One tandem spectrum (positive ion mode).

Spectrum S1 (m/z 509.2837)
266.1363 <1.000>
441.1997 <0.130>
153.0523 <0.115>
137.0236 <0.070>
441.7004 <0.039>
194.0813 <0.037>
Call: Formula candidates: C24H42N2NaO8+ (score 0.23, explains 66%). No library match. RT 5.8 min.

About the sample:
Organism: Alteromonas
Acquired on: Q Exactive
Extract: PPL SPE, acidified to pH 2
Genotype: wild type
Method: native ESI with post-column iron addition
Medium: iron-free medium
Project: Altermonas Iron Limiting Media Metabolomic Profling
